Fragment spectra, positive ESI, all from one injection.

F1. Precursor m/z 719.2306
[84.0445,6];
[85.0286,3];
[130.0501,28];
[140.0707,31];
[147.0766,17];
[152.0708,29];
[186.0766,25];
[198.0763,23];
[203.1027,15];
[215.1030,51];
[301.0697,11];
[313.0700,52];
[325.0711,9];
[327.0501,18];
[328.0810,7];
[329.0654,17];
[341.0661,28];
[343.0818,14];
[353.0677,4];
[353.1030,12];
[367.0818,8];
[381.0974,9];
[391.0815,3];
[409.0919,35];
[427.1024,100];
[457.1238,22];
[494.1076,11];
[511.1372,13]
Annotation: Tentative formulas, best first: C33H39N2O16+, score 0.19. Low-mass fragments fit 152.0708 C8H10NO2+, 147.0766 C5H11N2O3+, 140.0707 C7H10NO2+, 130.0501 C5H8NO3+, 84.0445 C4H6NO+. RT 2.7 min.

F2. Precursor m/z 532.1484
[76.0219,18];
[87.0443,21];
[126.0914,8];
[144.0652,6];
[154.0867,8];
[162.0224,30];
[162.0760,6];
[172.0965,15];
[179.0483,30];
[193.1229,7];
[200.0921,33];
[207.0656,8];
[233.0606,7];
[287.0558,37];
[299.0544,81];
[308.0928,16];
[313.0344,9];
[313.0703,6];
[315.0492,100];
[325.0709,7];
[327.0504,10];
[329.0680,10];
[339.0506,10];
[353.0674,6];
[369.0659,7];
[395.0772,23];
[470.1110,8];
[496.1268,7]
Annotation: Low-mass fragments fit 154.0867 C8H12NO2+, 144.0652 C6H10NO3+, 126.0914 C7H12NO+, 87.0443 C4H7O2+. RT 2.8 min.

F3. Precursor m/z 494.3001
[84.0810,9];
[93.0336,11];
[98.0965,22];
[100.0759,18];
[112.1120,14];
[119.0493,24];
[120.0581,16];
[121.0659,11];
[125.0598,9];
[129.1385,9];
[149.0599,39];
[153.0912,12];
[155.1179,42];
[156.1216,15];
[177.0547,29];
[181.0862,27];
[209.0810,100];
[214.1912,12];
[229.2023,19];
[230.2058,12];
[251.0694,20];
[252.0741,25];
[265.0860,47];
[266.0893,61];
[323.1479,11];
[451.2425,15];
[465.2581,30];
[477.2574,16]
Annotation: Low-mass fragments fit 155.1179 C8H15N2O+, 129.1385 C7H17N2+, 125.0598 C7H9O2+, 112.1120 C7H14N+, 100.0759 C5H10NO+, 98.0965 C6H12N+, 93.0336 C6H5O+, 84.0810 C5H10N+. RT 2.8 min.

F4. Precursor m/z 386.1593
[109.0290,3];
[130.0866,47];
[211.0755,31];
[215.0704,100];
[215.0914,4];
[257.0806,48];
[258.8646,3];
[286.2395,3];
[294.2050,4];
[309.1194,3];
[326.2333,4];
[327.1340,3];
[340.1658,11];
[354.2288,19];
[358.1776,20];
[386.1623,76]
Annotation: Tentative formulas, best first: C21H24NO6+, score 0.82. Under C21H24NO6+: fragment formulas: 257.0806 C15H13O4+, 215.0704 C13H11O3+, 211.0755 C14H11O2+, 130.0866 C6H12NO2+. RT 2.8 min.

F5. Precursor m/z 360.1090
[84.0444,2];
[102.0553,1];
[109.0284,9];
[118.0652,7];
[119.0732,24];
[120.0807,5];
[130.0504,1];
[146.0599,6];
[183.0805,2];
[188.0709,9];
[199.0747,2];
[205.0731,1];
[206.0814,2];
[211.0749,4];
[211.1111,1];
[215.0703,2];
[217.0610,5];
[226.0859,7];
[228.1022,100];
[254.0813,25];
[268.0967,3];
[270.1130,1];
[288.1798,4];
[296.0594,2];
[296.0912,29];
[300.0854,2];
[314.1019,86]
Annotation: Tentative formulas, best first: C18H18NO7+, score 0.58. Top candidate: [M+H]+ of C18H17NO7. Under C18H18NO7+: assigned ions: 314.1019 C17H16NO5+, 296.0912 C17H14NO4+, 254.0813 C15H12NO3+, 228.1022 C14H14NO2+, 226.0859 C14H12NO2+, 211.0749 C14H11O2+, 188.0709 C11H10NO2+, 146.0599 C9H8NO+, 120.0807 C8H10N+, 118.0652 C8H8N+, 109.0284 C6H5O2+. RT 3.0 min.

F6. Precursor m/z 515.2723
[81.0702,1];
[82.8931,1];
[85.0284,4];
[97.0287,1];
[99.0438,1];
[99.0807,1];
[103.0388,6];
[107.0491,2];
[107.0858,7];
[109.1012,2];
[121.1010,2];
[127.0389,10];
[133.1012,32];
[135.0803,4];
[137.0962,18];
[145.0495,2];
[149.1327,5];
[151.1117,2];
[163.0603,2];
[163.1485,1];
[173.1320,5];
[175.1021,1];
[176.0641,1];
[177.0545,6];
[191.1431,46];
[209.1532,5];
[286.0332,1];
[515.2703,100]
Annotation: Low-mass fragments fit 173.1320 C13H17+, 149.1327 C11H17+, 137.0962 C9H13O+, 135.0803 C9H11O+, 133.1012 C10H13+, 127.0389 C6H7O3+, 107.0858 C8H11+, 103.0388 C4H7O3+, 85.0284 C4H5O2+. RT 3.0 min.

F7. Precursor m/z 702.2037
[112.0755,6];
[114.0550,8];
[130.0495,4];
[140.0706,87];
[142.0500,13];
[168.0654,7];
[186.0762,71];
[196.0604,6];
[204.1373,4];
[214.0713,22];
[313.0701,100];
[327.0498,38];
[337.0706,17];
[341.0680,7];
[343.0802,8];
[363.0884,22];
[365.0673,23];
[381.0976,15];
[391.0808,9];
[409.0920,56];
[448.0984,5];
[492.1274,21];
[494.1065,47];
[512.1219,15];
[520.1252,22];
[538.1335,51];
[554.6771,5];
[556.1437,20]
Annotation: Tentative formulas, best first: C33H36NO16+, score 0.80. Under C33H36NO16+: fragment formulas: 556.1437 C27H26NO12+, 538.1335 C27H24NO11+, 520.1252 C27H22NO10+, 492.1274 C26H22NO9+, 409.0920 C22H17O8+, 391.0808 C22H15O7+, 381.0976 C21H17O7+, 343.0802 C18H15O7+, 337.0706 C19H13O6+, 327.0498 C17H11O7+, 313.0701 C17H13O6+, 214.0713 C9H12NO5+, 196.0604 C9H10NO4+, 186.0762 C8H12NO4+, 168.0654 C8H10NO3+. RT 3.1 min.

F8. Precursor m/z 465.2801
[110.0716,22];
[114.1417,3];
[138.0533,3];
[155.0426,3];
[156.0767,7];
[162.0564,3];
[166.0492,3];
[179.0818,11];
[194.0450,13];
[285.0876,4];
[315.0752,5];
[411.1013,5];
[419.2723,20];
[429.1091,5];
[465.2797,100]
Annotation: Low-mass fragments fit 156.0767 C6H10N3O2+, 110.0716 C5H8N3+. Possible markers: 110.0716 (histidine immonium). RT 3.2 min.

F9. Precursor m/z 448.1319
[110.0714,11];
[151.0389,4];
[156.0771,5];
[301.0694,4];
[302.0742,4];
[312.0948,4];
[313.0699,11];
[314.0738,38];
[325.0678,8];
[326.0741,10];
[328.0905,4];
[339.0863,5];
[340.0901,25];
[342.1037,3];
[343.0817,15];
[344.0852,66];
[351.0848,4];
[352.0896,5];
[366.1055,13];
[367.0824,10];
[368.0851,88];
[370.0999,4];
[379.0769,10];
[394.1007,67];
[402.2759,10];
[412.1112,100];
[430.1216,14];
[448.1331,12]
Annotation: Tentative formulas, best first: C18H21F3N3O7+, score 0.08. Neutral losses: H2O to 430.1216, 2 H2O to 412.1112, 3 H2O to 394.1007. Low-mass fragments fit 110.0714 C5H8N3+. RT 3.2 min.

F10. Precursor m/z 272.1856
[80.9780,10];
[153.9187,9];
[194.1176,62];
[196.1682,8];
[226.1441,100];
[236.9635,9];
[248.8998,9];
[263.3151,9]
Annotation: Likely formula C14H25NO4 ([M+H]+, ion C14H26NO4+). RT 3.4 min.
Fragment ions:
- 226.1441 C12H20NO3+ (loss of C2H6O)
- 194.1176 C11H16NO2+ (loss of C3H10O2)

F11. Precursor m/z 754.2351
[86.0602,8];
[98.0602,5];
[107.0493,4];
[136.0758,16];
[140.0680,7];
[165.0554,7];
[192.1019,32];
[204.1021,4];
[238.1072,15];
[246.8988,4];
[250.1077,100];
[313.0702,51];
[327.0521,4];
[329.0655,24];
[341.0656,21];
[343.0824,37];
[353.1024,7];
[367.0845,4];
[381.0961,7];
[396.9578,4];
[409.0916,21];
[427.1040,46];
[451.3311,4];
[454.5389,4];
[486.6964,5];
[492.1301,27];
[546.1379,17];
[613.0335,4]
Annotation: Ion formula probably C37H40NO16+. RT 3.4 min.
Fragment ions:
- 546.1379 C29H24NO10+
- 492.1301 C26H22NO9+
- 427.1040 C22H19O9+
- 409.0916 C22H17O8+
- 381.0961 C21H17O7+
- 353.1024 C20H17O6+
- 343.0824 C18H15O7+
- 341.0656 C18H13O7+
- 329.0655 C17H13O7+
- 313.0702 C17H13O6+
- 250.1077 C13H16NO4+
- 238.1072 C12H16NO4+
- 192.1019 C11H14NO2+
- 165.0554 C9H9O3+
- 136.0758 C8H10NO+
- 98.0602 C5H8NO+
- 86.0602 C4H8NO+

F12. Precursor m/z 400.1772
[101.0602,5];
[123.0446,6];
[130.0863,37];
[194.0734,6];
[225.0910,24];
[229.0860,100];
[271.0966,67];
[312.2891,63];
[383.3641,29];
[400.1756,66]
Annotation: Low-mass fragments fit 130.0863 C6H12NO2+, 123.0446 C7H7O2+. RT 3.5 min.

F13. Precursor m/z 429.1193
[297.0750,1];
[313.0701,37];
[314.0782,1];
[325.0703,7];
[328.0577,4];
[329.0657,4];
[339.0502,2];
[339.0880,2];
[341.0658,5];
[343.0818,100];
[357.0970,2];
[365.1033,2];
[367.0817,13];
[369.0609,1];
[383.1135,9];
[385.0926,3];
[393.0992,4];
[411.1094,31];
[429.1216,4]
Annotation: Tentative formulas, best first: C23H17N4O5+, score 0.80. Under C23H17N4O5+: main product ions: 411.1094 C23H15N4O4+, 393.0992 C23H13N4O3+, 383.1135 C22H15N4O3+, 367.0817 C21H11N4O3+, 343.0818 C19H11N4O3+. Neutral losses: H2O to 411.1094. RT 3.5 min.

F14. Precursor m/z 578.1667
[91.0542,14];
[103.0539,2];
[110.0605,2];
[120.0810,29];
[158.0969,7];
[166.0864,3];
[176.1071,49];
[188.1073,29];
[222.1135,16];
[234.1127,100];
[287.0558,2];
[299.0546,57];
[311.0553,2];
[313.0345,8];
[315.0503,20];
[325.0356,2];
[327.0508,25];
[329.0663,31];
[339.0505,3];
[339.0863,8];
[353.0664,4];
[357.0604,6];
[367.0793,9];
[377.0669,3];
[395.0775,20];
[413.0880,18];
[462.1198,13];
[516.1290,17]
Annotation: Tentative formulas, best first: C30H28NO11+, score 0.57. Under C30H28NO11+: peaks explained: 516.1290 C28H22NO9+, 462.1198 C25H20NO8+, 413.0880 C21H17O9+, 395.0775 C21H15O8+, 357.0604 C18H13O8+, 339.0863 C19H15O6+, 329.0663 C17H13O7+, 327.0508 C17H11O7+, 315.0503 C16H11O7+, 313.0345 C16H9O7+, 299.0546 C16H11O6+, 234.1127 C13H16NO3+, 222.1135 C12H16NO3+, 188.1073 C12H14NO+, 176.1071 C11H14NO+, 158.0969 C11H12N+, 120.0810 C8H10N+, 91.0542 C7H7+. RT 3.8 min.

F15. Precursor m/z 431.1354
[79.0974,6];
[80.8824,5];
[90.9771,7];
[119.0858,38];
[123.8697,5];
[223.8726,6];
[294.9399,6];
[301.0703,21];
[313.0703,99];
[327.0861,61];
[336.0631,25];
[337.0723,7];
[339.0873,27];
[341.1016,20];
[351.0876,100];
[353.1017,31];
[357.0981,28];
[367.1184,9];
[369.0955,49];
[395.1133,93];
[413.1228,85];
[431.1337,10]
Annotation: [M+H]+ of C22H22O9; a weak lead is Torosaflavone B, COc1ccc(-c2cc(=O)c3c(O)c(C4CC(O)C(O)C(C)O4)c(O)cc3o2)cc1O or something close to it. Likely class: Flavonoids. RT 3.8 min.
Fragment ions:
- 431.1337 C22H23O9+ (precursor)
- 413.1228 C22H21O8+ (loss of H2O)
- 395.1133 C22H19O7+ (loss of 2 H2O)
- 369.0955 C20H17O7+ (loss of C2H6O2)
- 367.1184 C21H19O6+ (loss of CH2O2 + H2O)
- 357.0981 C19H17O7+ (loss of C3H6O2)
- 353.1017 C20H17O6+ (loss of C2H6O3)
- 351.0876 C20H15O6+ (loss of C2H8O3)
- 341.1016 C19H17O6+ (loss of C3H6O3)
- 339.0873 C19H15O6+ (loss of C3H8O3)
- 336.0631 C19H12O6+•
- 327.0861 C18H15O6+
- 313.0703 C17H13O6+
- 301.0703 C16H13O6+
- 119.0858 C9H11+
Ranked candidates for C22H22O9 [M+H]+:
- 0.16 Alternanthin, COc1cc(-c2cc(=O)c3c(O)c(C4CC(O)C(O)C(C)O4)c(O)cc3o2)ccc1O
- 0.06 Torosaflavone B, COc1ccc(-c2cc(=O)c3c(O)c(C4CC(O)C(O)C(C)O4)c(O)cc3o2)cc1O
- 0.78 other

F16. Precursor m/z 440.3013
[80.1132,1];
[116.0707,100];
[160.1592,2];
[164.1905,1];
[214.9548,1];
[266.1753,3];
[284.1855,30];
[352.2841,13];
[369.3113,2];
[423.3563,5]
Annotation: Ion formula probably C24H42NO6+. RT 3.8 min.
Fragment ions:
- 352.2841 C21H38NO3+ (loss of C3H4O3)
- 284.1855 C15H26NO4+
- 116.0707 C5H10NO2+

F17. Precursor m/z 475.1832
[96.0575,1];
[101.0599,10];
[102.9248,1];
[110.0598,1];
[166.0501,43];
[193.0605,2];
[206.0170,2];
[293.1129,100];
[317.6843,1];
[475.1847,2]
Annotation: Tentative formulas, best first: C25H28N2NaO6+, score 0.11. Low-mass fragments fit 101.0599 C5H9O2+. RT 3.8 min.

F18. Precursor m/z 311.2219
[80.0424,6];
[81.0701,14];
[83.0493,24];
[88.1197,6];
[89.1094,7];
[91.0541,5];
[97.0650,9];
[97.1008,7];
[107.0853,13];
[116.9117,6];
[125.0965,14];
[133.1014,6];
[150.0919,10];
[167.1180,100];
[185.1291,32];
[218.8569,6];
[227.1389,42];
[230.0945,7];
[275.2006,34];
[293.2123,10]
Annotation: Composition C18H31O4+; not identified further. A better scan would help confirm this. Much of the strong signal is not assigned to this ion. RT 3.9 min.

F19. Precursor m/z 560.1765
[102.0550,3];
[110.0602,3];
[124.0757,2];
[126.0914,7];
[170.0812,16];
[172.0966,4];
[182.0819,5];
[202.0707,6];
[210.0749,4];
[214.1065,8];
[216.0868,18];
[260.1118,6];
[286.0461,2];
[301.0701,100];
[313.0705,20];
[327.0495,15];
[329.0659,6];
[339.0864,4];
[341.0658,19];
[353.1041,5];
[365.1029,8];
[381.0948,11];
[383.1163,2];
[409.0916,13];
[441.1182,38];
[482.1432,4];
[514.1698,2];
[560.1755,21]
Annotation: Ion formula probably C27H30NO12+. RT 4.1 min.
Fragment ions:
- 560.1755 C27H30NO12+ (precursor)
- 482.1432 C25H24NO9+ (loss of C2H6O3)
- 441.1182 C23H21O9+
- 409.0916 C22H17O8+
- 365.1029 C21H17O6+
- 341.0658 C18H13O7+
- 329.0659 C17H13O7+
- 327.0495 C17H11O7+
- 313.0705 C17H13O6+
- 301.0701 C16H13O6+
- 216.0868 C9H14NO5+
- 214.1065 C10H16NO4+
- 202.0707 C8H12NO5+
- 182.0819 C9H12NO3+
- 172.0966 C8H14NO3+
- 170.0812 C8H12NO3+
- 126.0914 C7H12NO+

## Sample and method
Organism: Zea mays, Bacillus subtilis
Instrument: Q-Exactive
Preparation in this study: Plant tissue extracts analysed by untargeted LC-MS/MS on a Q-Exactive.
Time: time point T4
Material: sprout
Title: Corn Time Laps II
Tags: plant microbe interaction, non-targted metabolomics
